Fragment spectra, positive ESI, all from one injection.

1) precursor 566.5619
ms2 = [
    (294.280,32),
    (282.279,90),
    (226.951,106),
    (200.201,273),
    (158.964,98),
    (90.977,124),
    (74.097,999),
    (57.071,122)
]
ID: Low-mass fragments fit 74.097 C4H12N+. Formula candidates: C35H72N3O2+ (score 0.14, explains 46%). tR 13.5 min.

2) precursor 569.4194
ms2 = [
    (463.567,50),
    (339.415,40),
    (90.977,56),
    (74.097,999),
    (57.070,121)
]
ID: Low-mass fragments fit 74.097 C4H12N+, 57.070 C4H9+. tR 13.9 min.

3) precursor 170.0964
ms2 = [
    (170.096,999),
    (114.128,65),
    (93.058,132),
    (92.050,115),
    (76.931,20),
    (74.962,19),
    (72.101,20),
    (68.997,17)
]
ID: Composition C12H12N+; not identified further. This scan alone may not settle the call. Confidence 0.98. tR 13.7 min.
Fragment ions: 170.096: C12H12N+ precursor; 93.058: C6H7N+•; 92.050: C6H6N+

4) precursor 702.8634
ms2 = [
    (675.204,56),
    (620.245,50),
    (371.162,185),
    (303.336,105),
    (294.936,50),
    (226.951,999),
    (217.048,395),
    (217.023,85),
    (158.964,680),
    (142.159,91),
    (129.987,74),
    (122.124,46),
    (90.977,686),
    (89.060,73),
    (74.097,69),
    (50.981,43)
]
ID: Low-mass fragments fit 89.060 C4H9O2+, 74.097 C4H12N+. tR 13.0 min.

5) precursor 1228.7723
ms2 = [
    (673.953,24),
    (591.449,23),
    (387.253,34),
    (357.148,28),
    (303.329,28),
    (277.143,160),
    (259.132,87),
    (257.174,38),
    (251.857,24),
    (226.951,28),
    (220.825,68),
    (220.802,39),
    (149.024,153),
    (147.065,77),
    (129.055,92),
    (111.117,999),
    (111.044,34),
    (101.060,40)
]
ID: Low-mass fragments fit 129.055 C6H9O3+, 111.117 C8H15+. tR 12.8 min.

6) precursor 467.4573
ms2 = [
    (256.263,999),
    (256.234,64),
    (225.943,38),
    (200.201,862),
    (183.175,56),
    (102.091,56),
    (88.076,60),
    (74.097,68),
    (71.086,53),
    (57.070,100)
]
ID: Low-mass fragments fit 102.091 C5H12NO+, 88.076 C4H10NO+, 71.086 C5H11+, 57.070 C4H9+. tR 13.4 min.

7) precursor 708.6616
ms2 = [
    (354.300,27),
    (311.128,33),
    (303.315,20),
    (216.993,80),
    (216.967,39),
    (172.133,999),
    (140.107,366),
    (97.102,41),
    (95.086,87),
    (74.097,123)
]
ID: Low-mass fragments fit 172.133 C9H18NO2+, 140.107 C8H14NO+, 95.086 C7H11+, 74.097 C4H12N+. Formula candidates: C43H86N3O4+ (score 0.34, explains 74%). tR 13.4 min.

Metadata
Source given for the study: environmental samples
MS platform: Q Exactive
This injection: material: seawater dissolved organic matter (PPL extract); setting: CTD cast seawater; method: LC-MS/MS positive mode, Q Exactive
Data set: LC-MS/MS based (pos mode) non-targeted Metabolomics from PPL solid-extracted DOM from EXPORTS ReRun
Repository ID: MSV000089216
